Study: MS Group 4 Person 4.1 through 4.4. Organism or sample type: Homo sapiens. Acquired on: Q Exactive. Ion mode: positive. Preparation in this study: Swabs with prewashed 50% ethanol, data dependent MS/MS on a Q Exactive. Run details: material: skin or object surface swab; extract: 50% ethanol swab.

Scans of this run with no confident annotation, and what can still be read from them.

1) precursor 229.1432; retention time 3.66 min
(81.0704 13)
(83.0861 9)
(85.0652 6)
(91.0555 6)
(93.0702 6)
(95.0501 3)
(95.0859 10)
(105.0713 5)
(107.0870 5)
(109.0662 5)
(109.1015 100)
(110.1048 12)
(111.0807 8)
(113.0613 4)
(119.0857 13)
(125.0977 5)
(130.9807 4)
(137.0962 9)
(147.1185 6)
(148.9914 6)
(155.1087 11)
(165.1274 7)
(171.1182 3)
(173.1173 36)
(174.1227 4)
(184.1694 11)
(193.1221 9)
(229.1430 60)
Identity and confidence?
C12H21O4+; most likely C12H20O4 as [M+H]+. No structure assigned.
Fragment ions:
- 81.0704 = C6H9+
- 83.0861 = C6H11+
- 85.0652 = C5H9O+
- 93.0702 = C7H9+
- 95.0859 = C7H11+
- 109.1015 = C8H13+
- 111.0807 = C7H11O+
- 119.0857 = C9H11+
- 137.0962 = C9H13O+ (C3H8O3 lost)
- 165.1274 = C11H17O+ (CH2O2 + H2O lost)
- 173.1173 = C9H17O3+ (C3H4O lost)
- 193.1221 = C12H17O2+ (2 H2O lost)
- 229.1430 = C12H21O4+ precursor

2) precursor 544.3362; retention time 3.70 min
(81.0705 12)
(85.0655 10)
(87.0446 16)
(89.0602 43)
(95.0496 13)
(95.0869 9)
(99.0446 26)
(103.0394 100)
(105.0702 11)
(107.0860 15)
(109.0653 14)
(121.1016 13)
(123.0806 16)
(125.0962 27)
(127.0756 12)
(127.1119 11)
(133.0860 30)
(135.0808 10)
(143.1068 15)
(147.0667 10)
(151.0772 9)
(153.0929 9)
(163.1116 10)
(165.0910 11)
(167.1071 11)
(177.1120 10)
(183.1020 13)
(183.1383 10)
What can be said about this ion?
Small ions: 147.0667 C7H7N4+, 135.0808 C9H11O+, 133.0860 C6H13O3+, 127.1119 C8H15O+, 127.0756 C7H11O2+, 125.0962 C8H13O+, 123.0806 C8H11O+, 121.1016 C9H13+, 109.0653 C7H9O+, 107.0860 C8H11+, 105.0702 C8H9+, 103.0394 C4H7O3+, 99.0446 C5H7O2+, 95.0496 C6H7O+, 89.0602 C4H9O2+, 87.0446 C4H7O2+, 85.0655 C5H9O+, 81.0705 C6H9+. Possible markers: 133.0860 (polyethylene glycol unit), 89.0602 (polyethylene glycol unit). Candidate ion formulas, none certain: C26H52NNaO7P+, score 0.12.

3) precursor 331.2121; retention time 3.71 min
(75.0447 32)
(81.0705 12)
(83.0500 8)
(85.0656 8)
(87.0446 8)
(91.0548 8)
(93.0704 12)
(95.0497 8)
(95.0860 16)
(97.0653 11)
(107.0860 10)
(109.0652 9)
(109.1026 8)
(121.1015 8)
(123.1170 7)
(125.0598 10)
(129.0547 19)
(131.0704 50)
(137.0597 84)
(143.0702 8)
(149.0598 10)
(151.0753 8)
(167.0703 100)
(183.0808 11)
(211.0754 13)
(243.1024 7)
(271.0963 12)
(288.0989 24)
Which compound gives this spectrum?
Candidate ion formulas, none certain: C17H31O6+, score 0.58. Top candidate: [M+H]+ of C17H30O6. Assuming C17H31O6+: fragments: 167.0703 C9H11O3+, 151.0753 C9H11O2+, 149.0598 C9H9O2+, 143.0702 C7H11O3+, 137.0597 C8H9O2+, 131.0704 C6H11O3+, 129.0547 C6H9O3+, 125.0598 C7H9O2+, 123.1170 C9H15+, 121.1015 C9H13+, 109.0652 C7H9O+, 107.0860 C8H11+, 97.0653 C6H9O+, 95.0860 C7H11+, 95.0497 C6H7O+, 93.0704 C7H9+, 91.0548 C7H7+, 87.0446 C4H7O2+, 85.0656 C5H9O+, 83.0500 C5H7O+, 81.0705 C6H9+, 75.0447 C3H7O2+.

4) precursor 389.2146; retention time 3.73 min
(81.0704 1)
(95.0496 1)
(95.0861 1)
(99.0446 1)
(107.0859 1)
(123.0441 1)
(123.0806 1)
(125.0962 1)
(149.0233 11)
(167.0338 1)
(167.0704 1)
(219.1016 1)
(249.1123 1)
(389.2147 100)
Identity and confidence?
Small ions: 123.0806 C8H11O+, 107.0859 C8H11+, 99.0446 C5H7O2+, 95.0861 C7H11+, 95.0496 C6H7O+, 81.0704 C6H9+. Candidate ion formulas, none certain: C17H34NaO8+, score 0.49.

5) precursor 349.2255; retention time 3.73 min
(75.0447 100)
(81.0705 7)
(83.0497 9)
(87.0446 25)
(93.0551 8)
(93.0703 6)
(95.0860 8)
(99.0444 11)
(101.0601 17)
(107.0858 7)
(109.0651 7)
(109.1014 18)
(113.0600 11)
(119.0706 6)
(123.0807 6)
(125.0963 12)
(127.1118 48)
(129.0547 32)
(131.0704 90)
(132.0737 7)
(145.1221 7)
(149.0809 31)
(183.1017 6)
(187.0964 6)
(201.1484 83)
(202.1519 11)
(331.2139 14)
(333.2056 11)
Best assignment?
Small ions: 127.1118 C8H15O+, 125.0963 C8H13O+, 123.0807 C8H11O+, 119.0706 C5H11O3+, 113.0600 C6H9O2+, 109.1014 C8H13+, 109.0651 C7H9O+, 107.0858 C8H11+, 101.0601 C5H9O2+, 99.0444 C5H7O2+, 95.0860 C7H11+, 93.0703 C7H9+, 93.0551 C3H9O3+, 87.0446 C4H7O2+, 83.0497 C5H7O+, 81.0705 C6H9+, 75.0447 C3H7O2+.

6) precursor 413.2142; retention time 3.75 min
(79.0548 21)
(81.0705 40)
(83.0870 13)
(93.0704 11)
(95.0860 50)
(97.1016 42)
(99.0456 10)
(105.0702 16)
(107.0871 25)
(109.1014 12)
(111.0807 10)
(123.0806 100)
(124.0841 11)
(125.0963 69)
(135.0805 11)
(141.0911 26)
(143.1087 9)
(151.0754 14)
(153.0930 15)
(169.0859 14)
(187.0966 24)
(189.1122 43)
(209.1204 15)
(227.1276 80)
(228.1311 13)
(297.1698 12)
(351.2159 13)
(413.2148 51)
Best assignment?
Small ions: 141.0911 C8H13O2+, 125.0963 C8H13O+, 123.0806 C8H11O+, 111.0807 C7H11O+, 109.1014 C8H13+, 105.0702 C8H9+, 97.1016 C7H13+, 95.0860 C7H11+, 93.0704 C7H9+, 81.0705 C6H9+, 79.0548 C6H7+.

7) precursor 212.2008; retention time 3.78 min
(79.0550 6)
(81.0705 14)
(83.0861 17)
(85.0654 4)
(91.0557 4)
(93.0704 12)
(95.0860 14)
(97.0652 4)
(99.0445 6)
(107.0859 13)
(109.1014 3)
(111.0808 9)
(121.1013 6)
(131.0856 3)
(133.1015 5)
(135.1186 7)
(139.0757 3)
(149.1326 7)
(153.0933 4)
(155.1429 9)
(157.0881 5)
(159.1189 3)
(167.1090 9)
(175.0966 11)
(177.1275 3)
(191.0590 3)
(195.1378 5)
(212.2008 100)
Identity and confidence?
Composition C13H26NO+; not identified further.

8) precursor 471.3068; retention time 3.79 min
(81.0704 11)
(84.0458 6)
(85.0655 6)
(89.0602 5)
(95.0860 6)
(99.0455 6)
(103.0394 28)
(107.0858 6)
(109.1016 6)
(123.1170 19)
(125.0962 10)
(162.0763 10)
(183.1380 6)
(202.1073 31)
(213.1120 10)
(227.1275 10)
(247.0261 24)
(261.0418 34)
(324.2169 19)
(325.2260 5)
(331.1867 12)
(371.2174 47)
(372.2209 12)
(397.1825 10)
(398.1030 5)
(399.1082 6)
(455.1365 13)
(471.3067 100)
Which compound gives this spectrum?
Tentative composition C24H43N2O7+. This scan alone may not settle the call.
Fragment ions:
- 81.0704 = C6H9+
- 85.0655 = C5H9O+
- 95.0860 = C7H11+
- 103.0394 = C4H7O3+
- 107.0858 = C8H11+
- 109.1016 = C8H13+
- 123.1170 = C9H15+
- 125.0962 = C8H13O+
- 162.0763 = C6H12NO4+
- 183.1380 = C11H19O2+
- 202.1073 = C9H16NO4+
- 213.1120 = C11H17O4+
- 227.1275 = C12H19O4+
- 324.2169 = C18H30NO4+
- 325.2260 = C18H31NO4+•
- 331.1867 = C15H27N2O6+
- 371.2174 = C18H31N2O6+
- 471.3067 = C24H43N2O7+ precursor
